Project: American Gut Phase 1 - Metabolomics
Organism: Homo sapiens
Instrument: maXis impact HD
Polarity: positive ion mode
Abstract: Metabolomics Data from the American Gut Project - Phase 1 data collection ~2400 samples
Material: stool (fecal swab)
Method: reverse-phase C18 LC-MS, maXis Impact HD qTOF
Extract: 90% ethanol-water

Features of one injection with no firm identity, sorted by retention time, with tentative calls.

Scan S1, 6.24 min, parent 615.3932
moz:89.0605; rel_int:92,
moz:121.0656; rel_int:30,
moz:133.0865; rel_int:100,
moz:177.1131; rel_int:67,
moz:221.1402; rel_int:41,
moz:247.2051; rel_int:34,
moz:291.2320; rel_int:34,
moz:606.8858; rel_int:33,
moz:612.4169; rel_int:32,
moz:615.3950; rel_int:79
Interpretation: Tentative composition C29H59O13+. This scan alone may not settle the call.

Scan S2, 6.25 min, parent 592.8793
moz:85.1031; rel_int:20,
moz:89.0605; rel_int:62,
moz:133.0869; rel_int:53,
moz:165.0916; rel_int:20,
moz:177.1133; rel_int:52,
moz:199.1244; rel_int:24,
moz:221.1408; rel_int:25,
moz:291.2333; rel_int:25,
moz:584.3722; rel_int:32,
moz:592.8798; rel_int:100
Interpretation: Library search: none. No formula scored well. Fragments with one fitting formula: 133.0869 C6H13O3+, 89.0605 C4H9O2+. Often a marker: 133.0869 (polyethylene glycol unit), 89.0605 (polyethylene glycol unit); isomers are possible.

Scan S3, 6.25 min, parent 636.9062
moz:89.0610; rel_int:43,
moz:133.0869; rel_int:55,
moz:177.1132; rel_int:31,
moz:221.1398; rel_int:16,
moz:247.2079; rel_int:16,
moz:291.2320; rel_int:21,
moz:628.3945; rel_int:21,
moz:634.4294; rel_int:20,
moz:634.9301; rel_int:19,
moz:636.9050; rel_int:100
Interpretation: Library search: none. No formula scored well. Fragments with one fitting formula: 133.0869 C6H13O3+, 89.0610 C4H9O2+. Often a marker: 133.0869 (polyethylene glycol unit), 89.0610 (polyethylene glycol unit); isomers are possible.

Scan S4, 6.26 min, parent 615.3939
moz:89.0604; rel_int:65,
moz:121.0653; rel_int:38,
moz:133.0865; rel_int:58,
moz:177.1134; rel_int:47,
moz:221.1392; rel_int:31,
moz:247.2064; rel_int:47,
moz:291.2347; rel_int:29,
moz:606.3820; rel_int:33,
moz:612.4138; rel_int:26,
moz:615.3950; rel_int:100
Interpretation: Tentative composition C29H59O13+. This scan alone may not settle the call.

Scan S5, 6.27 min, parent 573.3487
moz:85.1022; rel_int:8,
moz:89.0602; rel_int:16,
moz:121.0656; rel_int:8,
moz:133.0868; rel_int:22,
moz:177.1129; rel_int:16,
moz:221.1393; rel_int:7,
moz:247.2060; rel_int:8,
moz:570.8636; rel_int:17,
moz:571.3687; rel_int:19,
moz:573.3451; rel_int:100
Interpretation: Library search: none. No formula scored well. Fragments with one fitting formula: 133.0868 C6H13O3+, 89.0602 C4H9O2+, 85.1022 C6H13+. Often a marker: 133.0868 (polyethylene glycol unit), 89.0602 (polyethylene glycol unit); isomers are possible.

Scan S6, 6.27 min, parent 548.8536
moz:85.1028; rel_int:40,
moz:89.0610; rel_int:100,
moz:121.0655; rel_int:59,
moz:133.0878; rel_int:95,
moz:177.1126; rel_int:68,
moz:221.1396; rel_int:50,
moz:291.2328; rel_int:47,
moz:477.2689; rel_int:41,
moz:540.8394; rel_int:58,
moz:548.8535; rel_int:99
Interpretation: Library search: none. No formula scored well. Fragments with one fitting formula: 121.0655 C8H9O+, 89.0610 C4H9O2+. Often a marker: 89.0610 (polyethylene glycol unit); isomers are possible.

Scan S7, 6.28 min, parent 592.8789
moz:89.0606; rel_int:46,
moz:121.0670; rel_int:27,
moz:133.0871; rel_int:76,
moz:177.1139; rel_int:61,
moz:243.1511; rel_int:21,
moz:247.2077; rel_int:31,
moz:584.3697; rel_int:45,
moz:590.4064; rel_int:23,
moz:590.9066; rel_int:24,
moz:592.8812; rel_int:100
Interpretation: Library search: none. No formula scored well. Fragments with one fitting formula: 133.0871 C6H13O3+, 89.0606 C4H9O2+. Often a marker: 133.0871 (polyethylene glycol unit), 89.0606 (polyethylene glycol unit); isomers are possible.

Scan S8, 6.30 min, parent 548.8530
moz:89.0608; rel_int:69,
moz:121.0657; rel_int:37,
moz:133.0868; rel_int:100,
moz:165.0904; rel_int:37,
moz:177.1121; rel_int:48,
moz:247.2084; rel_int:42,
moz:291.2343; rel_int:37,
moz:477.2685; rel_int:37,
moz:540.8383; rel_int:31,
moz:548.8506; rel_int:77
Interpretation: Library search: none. No formula scored well. Fragments with one fitting formula: 133.0868 C6H13O3+, 121.0657 C8H9O+, 89.0608 C4H9O2+. Often a marker: 133.0868 (polyethylene glycol unit), 89.0608 (polyethylene glycol unit); isomers are possible.

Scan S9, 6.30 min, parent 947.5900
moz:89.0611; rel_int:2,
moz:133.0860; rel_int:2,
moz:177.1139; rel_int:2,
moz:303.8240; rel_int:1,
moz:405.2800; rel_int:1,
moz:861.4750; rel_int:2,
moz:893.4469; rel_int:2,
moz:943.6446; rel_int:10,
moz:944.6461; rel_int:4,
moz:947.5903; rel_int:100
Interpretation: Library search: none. No formula scored well.

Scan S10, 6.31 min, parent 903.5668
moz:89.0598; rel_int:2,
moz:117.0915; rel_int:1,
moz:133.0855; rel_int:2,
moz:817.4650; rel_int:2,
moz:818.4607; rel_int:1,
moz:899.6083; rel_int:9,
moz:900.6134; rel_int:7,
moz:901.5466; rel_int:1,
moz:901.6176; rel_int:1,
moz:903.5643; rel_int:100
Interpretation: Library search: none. No formula scored well. Fragments with one fitting formula: 89.0598 C4H9O2+. Often a marker: 89.0598 (polyethylene glycol unit); isomers are possible.

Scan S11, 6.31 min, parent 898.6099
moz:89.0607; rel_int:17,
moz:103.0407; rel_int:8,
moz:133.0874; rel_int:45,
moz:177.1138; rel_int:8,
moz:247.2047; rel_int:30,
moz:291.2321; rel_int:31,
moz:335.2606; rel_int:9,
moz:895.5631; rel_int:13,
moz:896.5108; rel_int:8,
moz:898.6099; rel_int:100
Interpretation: Tentative composition C45H88NO16+. This scan alone may not settle the call.
Chance of each structure for C45H84O16 [M+NH4]+: CCCCCCCCCc1ccc(OCCOCCOCCOCCOCCOCCOCCOCCOCCOCCOCCOCCOCCOCCOCCO)cc1: 0.27; CCCCCCCCCc1ccccc1OCCOCCOCCOCCOCCOCCOCCOCCOCCOCCOCCOCCOCCOCCOCCO: 0.03; none of these: 0.70

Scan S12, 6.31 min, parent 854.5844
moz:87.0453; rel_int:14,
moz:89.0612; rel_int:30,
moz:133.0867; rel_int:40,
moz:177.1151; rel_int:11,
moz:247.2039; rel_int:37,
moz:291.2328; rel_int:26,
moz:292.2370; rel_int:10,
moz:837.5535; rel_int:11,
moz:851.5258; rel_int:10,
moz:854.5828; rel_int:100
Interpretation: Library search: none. No formula scored well. Fragments with one fitting formula: 133.0867 C6H13O3+, 87.0453 C4H7O2+. Often a marker: 133.0867 (polyethylene glycol unit); isomers are possible.

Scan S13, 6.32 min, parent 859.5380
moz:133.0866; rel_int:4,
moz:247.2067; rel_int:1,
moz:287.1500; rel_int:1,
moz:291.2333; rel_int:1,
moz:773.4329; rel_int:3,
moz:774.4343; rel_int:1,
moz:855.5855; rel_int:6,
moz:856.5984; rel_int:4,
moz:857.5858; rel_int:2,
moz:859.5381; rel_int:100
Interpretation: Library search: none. No formula scored well. Fragments with one fitting formula: 133.0866 C6H13O3+. Often a marker: 133.0866 (polyethylene glycol unit); isomers are possible.

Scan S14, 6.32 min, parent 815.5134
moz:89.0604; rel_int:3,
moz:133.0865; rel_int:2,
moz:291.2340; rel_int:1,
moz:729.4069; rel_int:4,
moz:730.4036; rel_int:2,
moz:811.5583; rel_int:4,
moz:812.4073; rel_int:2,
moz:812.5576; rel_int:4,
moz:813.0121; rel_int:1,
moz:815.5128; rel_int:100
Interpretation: Tentative composition C41H76NaO14+. Another ion of the same compound would help confirm this.

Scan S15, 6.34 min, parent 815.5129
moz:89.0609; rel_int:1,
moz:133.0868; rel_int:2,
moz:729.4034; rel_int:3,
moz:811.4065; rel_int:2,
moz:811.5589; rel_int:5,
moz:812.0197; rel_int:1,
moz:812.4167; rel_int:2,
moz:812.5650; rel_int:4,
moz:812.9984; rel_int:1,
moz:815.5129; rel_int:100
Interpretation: Tentative composition C41H76NaO14+. Another ion of the same compound would help confirm this.

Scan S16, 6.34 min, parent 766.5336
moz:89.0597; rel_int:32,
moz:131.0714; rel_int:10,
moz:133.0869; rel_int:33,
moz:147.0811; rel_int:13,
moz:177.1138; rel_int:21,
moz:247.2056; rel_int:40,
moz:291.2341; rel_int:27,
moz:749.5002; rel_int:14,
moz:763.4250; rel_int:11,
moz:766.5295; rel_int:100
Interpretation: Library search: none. No formula scored well. Fragments with one fitting formula: 133.0869 C6H13O3+, 131.0714 C6H11O3+, 89.0597 C4H9O2+. Often a marker: 133.0869 (polyethylene glycol unit), 89.0597 (polyethylene glycol unit); isomers are possible.

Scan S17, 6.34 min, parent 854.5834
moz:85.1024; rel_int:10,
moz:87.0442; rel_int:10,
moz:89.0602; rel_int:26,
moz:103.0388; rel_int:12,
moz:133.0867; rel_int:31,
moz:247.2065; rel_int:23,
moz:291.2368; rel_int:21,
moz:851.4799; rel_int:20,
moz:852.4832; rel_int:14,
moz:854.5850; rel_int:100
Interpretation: C43H84NO15+; most likely C43H80O15 as [M+NH4]+. No structure assigned.
Chance of each structure for C43H80O15 [M+NH4]+: CCCCCCCCCc1ccc(OCCOCCOCCOCCOCCOCCOCCOCCOCCOCCOCCOCCOCCOCCO)cc1: 0.41; CCCCCCC(C)(C)c1ccc(OCCOCCOCCOCCOCCOCCOCCOCCOCCOCCOCCOCCOCCOCCO)cc1: 0.19; none of these: 0.40

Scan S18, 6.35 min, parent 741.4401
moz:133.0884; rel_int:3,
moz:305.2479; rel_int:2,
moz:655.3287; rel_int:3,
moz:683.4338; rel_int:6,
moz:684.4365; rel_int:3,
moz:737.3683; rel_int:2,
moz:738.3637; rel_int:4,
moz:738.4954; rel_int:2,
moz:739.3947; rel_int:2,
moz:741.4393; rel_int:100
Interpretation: Tentative composition C37H66NaO13+. Another ion of the same compound would help confirm this.

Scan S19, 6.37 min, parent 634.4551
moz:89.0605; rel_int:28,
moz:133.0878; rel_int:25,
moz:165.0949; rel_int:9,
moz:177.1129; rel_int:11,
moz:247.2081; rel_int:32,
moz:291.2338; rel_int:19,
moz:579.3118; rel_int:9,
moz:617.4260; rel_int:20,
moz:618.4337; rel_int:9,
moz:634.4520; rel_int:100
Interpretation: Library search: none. No formula scored well. Fragments with one fitting formula: 89.0605 C4H9O2+. Often a marker: 89.0605 (polyethylene glycol unit); isomers are possible.

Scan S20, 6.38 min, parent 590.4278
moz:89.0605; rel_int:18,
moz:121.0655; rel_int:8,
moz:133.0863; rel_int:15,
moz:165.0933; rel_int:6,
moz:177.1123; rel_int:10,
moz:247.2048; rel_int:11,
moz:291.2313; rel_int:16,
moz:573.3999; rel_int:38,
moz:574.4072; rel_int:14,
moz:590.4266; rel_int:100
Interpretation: Composition C31H60NO9+; not identified further. This scan alone may not settle the call.

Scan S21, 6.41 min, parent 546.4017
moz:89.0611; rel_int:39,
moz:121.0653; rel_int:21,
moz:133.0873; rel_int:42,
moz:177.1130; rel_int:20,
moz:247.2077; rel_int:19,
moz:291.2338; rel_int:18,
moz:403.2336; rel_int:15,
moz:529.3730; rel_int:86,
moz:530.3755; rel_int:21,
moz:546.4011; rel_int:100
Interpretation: Tentative composition C29H56NO8+.

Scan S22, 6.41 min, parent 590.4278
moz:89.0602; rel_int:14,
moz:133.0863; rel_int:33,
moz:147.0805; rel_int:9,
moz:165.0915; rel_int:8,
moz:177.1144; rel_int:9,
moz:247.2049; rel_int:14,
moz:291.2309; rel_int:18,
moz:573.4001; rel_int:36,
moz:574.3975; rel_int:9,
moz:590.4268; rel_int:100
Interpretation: Tentative composition C31H60NO9+.

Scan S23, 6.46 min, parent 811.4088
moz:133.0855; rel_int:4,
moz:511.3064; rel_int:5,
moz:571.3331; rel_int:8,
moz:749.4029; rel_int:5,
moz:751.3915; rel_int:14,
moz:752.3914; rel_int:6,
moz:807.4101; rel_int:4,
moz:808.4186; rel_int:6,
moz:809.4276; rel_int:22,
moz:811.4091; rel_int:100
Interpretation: Tentative composition C39H64NaO16+.

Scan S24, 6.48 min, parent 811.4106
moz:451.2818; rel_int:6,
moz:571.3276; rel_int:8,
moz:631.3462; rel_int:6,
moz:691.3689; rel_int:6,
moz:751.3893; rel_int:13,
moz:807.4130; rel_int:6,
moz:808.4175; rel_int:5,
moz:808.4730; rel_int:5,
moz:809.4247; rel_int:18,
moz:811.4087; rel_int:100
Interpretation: Tentative composition C39H64NaO16+.

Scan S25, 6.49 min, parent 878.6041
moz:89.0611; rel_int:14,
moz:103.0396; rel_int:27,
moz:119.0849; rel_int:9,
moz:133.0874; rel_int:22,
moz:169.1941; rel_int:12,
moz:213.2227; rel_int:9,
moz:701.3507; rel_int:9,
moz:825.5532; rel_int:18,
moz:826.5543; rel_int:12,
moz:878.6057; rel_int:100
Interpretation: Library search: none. No formula scored well. Fragments with one fitting formula: 133.0874 C6H13O3+, 103.0396 C4H7O3+. Often a marker: 133.0874 (polyethylene glycol unit); isomers are possible.

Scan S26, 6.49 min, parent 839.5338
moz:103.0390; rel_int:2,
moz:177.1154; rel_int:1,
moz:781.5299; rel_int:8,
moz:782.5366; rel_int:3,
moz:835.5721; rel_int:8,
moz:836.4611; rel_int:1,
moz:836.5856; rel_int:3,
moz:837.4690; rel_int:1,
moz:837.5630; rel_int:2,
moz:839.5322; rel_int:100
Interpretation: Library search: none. No formula scored well. Fragments with one fitting formula: 103.0390 C4H7O3+.

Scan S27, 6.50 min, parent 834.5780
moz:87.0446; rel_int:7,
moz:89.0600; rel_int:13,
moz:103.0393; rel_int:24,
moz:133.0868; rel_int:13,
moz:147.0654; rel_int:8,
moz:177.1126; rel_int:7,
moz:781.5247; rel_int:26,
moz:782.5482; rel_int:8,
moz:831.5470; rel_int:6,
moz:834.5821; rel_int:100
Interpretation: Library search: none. No formula scored well. Fragments with one fitting formula: 133.0868 C6H13O3+, 103.0393 C4H7O3+, 89.0600 C4H9O2+. Often a marker: 133.0868 (polyethylene glycol unit), 89.0600 (polyethylene glycol unit); isomers are possible.

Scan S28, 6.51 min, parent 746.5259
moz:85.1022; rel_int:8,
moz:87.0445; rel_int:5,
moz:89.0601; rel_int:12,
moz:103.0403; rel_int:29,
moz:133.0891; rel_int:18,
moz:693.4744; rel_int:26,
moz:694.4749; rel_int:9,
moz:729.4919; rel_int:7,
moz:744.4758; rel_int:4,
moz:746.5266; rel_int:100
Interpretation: Tentative composition C36H76NO14+.

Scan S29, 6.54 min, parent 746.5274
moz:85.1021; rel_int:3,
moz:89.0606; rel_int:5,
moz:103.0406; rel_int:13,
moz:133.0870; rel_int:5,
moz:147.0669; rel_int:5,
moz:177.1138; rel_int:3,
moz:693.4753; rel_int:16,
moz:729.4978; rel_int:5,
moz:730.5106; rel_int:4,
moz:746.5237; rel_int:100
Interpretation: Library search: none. No formula scored well. Fragments with one fitting formula: 133.0870 C6H13O3+, 89.0606 C4H9O2+, 85.1021 C6H13+. Often a marker: 133.0870 (polyethylene glycol unit), 89.0606 (polyethylene glycol unit); isomers are possible.

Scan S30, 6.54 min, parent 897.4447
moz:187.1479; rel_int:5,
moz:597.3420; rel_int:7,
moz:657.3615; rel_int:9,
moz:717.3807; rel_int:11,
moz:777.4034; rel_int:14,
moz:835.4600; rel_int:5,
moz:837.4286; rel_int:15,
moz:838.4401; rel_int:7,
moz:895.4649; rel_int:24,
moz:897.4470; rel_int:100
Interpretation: Tentative composition C43H70NaO18+. This scan alone may not settle the call.

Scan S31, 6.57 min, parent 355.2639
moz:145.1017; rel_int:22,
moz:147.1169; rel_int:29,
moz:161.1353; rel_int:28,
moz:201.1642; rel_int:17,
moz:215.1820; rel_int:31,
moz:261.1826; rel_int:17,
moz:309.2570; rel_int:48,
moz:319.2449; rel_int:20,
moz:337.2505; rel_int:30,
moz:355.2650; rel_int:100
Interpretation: Composition C24H35O2+; not identified further.

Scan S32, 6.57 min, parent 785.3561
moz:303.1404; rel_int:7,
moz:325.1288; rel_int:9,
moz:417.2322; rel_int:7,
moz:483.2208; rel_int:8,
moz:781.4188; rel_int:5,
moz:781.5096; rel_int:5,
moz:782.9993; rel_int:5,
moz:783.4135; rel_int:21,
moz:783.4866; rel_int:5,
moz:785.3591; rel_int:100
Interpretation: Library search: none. No formula scored well.

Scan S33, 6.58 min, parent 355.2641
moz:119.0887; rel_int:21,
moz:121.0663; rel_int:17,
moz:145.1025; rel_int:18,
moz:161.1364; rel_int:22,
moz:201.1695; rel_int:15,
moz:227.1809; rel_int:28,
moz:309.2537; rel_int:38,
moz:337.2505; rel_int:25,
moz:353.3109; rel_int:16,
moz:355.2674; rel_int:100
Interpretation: Composition C24H35O2+; not identified further.

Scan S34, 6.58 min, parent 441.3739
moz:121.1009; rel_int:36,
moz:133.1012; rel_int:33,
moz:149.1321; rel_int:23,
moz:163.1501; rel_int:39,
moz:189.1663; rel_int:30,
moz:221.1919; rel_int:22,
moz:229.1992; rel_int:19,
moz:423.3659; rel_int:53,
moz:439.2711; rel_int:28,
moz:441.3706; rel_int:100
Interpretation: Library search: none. No formula scored well. Neutral losses: H2O to 423.3659. Fragments with one fitting formula: 133.1012 C10H13+.
